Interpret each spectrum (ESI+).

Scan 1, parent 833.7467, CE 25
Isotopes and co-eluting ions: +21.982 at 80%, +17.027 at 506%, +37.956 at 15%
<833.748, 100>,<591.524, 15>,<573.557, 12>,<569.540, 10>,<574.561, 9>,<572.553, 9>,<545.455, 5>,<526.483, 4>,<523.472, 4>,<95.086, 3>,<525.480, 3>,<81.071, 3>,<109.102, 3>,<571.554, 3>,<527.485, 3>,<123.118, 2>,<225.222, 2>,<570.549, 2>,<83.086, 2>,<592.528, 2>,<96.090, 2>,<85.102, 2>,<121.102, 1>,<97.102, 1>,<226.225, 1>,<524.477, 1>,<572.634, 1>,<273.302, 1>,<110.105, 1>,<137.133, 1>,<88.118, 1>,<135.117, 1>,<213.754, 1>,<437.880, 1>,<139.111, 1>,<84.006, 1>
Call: Low-mass fragments fit 123.118 C9H15+, 121.102 C9H13+, 109.102 C8H13+, 97.102 C7H13+, 95.086 C7H11+, 85.102 C6H13+, 81.071 C6H9+. No confident formula. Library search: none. Retention time: 16.3 min.

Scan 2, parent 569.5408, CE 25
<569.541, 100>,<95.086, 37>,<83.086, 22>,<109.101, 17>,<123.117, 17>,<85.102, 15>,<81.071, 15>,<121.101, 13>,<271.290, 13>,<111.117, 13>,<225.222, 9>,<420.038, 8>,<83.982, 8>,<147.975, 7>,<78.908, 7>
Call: Low-mass fragments fit 123.117 C9H15+, 111.117 C8H15+, 109.101 C8H13+, 95.086 C7H11+, 85.102 C6H13+, 83.086 C6H11+, 81.071 C6H9+. No confident formula. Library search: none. Retention time: 16.3 min.

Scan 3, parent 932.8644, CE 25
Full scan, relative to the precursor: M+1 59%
<102.128, 100>,<85.102, 12> (C6H13+)
Call: Best ion formula, uncertain: C59H114NO6+. (p = 0.80). Retention time: 16.3 min.

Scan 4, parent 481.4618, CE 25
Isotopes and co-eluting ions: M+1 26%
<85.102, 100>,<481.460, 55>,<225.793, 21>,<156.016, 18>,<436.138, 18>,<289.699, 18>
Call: Low-mass fragments fit 85.102 C6H13+. Candidate ion formulas, none certain: C31H61O3+, score 0.57. If right, neutral C31H60O3, [M+H]+. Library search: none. Retention time: 16.5 min.

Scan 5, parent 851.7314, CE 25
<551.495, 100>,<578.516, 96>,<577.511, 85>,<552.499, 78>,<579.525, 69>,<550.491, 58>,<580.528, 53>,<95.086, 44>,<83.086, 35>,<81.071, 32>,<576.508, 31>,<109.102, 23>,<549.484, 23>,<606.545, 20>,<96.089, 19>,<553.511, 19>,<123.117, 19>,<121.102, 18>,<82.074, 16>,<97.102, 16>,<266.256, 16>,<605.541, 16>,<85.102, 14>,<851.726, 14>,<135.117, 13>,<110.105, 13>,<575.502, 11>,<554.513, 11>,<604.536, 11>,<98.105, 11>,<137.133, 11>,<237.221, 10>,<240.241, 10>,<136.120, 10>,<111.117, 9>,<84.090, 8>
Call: Low-mass fragments fit 135.117 C10H15+, 123.117 C9H15+, 121.102 C9H13+, 111.117 C8H15+, 109.102 C8H13+, 97.102 C7H13+, 95.086 C7H11+, 85.102 C6H13+, 83.086 C6H11+, 81.071 C6H9+. No confident formula. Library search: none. The spectrum may be mixed. Retention time: 16.3 min.

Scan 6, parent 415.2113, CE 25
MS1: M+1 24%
<119.086, 100> (C9H11+),<377.736, 2>,<97.484, 2>
Call: Best ion formula, uncertain: C24H31O6+. (p = 0.77). Retention time: 16.4 min.
Candidates, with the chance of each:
  Schizandrin, COc1cc2c(c(OC)c1OC)-c1c(cc(OC)c(OC)c1OC)CC(C)(O)C(C)C2 as [M+H-H2O]+ (30%)
  Dimethyldibenzylidene sorbitol, Cc1ccc(C2OC3COC(c4ccc(C)c(C)c4)OC3C(C(O)CO)O2)cc1C as [M+H]+ (4%)
  other (66%)

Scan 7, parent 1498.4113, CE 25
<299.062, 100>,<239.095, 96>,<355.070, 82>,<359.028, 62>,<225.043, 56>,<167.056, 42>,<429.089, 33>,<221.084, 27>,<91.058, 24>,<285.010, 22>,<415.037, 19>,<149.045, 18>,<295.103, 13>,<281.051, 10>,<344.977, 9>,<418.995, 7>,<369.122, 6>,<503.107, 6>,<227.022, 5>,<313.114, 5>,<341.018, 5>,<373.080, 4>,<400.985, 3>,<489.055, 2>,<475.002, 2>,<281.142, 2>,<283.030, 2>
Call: Reads as siloxane background ion. (p = 0.95). Retention time: 16.3 min.

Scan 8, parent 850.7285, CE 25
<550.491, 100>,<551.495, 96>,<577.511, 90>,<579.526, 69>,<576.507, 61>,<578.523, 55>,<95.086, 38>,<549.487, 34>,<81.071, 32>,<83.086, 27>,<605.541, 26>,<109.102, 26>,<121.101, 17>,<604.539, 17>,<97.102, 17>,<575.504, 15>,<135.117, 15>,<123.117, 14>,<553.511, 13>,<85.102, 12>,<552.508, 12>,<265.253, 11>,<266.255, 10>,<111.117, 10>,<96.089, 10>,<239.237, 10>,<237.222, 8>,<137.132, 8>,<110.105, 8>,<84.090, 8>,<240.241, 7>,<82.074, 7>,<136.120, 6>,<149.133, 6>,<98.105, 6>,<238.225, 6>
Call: Low-mass fragments fit 149.133 C11H17+, 135.117 C10H15+, 123.117 C9H15+, 121.101 C9H13+, 111.117 C8H15+, 109.102 C8H13+, 97.102 C7H13+, 95.086 C7H11+, 85.102 C6H13+, 83.086 C6H11+, 81.071 C6H9+. No confident formula. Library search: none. The spectrum may be mixed. Retention time: 16.3 min.

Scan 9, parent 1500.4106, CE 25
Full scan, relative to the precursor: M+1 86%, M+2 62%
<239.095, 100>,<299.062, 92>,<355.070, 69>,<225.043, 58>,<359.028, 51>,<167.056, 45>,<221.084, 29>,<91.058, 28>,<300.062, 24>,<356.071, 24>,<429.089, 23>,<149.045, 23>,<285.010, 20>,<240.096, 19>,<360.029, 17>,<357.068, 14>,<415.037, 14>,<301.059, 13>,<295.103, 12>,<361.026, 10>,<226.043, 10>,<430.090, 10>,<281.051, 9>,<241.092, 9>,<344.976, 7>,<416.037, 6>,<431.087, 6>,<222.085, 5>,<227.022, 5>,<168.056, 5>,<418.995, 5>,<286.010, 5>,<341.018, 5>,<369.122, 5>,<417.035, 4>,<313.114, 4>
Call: Reads as siloxane background ion. (p = 0.95). Retention time: 16.3 min.

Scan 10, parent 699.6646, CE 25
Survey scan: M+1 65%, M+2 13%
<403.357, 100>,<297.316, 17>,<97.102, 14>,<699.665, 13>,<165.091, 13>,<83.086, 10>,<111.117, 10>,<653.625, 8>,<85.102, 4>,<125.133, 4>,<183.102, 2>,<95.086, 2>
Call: Low-mass fragments fit 111.117 C8H15+, 97.102 C7H13+, 83.086 C6H11+. No confident formula. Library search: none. Retention time: 16.3 min.

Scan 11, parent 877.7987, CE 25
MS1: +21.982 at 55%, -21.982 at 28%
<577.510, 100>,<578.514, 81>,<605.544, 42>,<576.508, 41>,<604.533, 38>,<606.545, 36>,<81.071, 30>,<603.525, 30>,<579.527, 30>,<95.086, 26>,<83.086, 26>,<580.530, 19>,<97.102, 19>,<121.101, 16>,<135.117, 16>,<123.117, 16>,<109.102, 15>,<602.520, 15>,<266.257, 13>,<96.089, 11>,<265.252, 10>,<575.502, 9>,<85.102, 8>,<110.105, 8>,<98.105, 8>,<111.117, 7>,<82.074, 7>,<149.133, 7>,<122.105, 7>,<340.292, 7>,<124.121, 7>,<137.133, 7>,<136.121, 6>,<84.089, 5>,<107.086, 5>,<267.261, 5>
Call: Low-mass fragments fit 149.133 C11H17+, 137.133 C10H17+, 135.117 C10H15+, 123.117 C9H15+, 121.101 C9H13+, 111.117 C8H15+, 109.102 C8H13+, 107.086 C8H11+, 97.102 C7H13+, 95.086 C7H11+, 85.102 C6H13+, 83.086 C6H11+, 81.071 C6H9+. No confident formula. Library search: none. Retention time: 16.3 min.

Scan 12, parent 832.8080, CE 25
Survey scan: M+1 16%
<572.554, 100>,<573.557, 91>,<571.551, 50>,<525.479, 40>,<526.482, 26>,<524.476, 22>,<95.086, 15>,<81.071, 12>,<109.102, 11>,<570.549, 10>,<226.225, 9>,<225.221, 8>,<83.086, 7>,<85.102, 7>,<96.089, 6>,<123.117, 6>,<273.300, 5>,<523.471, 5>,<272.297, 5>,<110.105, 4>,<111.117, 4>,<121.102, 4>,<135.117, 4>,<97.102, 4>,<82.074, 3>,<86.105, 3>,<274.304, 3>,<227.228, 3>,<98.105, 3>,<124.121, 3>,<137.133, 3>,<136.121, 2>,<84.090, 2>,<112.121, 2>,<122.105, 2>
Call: Low-mass fragments fit 123.117 C9H15+, 109.102 C8H13+, 95.086 C7H11+, 85.102 C6H13+, 83.086 C6H11+, 81.071 C6H9+. No confident formula. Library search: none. Retention time: 16.3 min.

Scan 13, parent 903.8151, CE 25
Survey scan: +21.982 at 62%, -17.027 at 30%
<603.528, 100>,<604.531, 95> (C38H70NO4+),<95.086, 56> (C7H11+),<579.527, 51>,<602.517, 46> (C38H68NO4+),<81.071, 46> (C6H9+),<83.086, 43> (C6H11+),<580.525, 30>,<630.545, 29>,<135.117, 26> (C10H15+),<629.539, 26> (C40H71NO4+•),<606.547, 25> (C38H72NO4+),<605.537, 25>,<97.102, 23> (C7H13+),<184.073, 23> (C9H12O4+•),<121.102, 21> (C9H13+),<601.513, 21>,<578.523, 20>,<82.074, 19>,<96.089, 18>,<628.536, 18>,<163.148, 17> (C12H19+),<107.086, 16> (C8H11+),<266.256, 15>,<109.102, 15> (C8H13+),<149.133, 15> (C11H17+),<607.557, 14>,<123.117, 14> (C9H15+),<79.055, 13> (C6H7+),<451.818, 13>,<138.136, 13>,<137.133, 13> (C10H17+),<202.183, 12>,<494.671, 12>,<624.196, 12>,<616.650, 11>
Call: Best ion formula, uncertain: C56H107N2O6+. Another ion of the same compound would help confirm this. (p = 0.79). Retention time: 16.4 min.

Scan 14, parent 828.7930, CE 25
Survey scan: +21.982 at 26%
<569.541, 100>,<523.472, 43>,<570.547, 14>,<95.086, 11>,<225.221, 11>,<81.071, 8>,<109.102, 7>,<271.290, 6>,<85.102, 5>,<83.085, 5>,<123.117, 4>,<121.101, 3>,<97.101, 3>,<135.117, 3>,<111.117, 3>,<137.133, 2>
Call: Low-mass fragments fit 109.102 C8H13+, 95.086 C7H11+, 81.071 C6H9+. No confident formula. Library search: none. Retention time: 16.3 min.

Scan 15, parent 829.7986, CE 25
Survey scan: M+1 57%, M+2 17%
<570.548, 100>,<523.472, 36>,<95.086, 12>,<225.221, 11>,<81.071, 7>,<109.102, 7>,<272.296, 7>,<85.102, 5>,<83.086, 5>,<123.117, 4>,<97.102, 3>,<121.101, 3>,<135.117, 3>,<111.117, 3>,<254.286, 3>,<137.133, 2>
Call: Low-mass fragments fit 109.102 C8H13+, 95.086 C7H11+, 85.102 C6H13+, 83.086 C6H11+, 81.071 C6H9+. No confident formula. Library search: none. Retention time: 16.3 min.

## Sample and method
Instrument: Thermo Q Exactive Orbitrap
Sample: method: positive ion mode; run type: pooled QC; sample source: Renal cancer cells (RCC4) Factor Value[Ion; material: Renal cancer cells (RCC4); chromatography: Reversed phase; ACQUITY UPLC CSH C18 (150 x 2.1mm,1.7um)
Study: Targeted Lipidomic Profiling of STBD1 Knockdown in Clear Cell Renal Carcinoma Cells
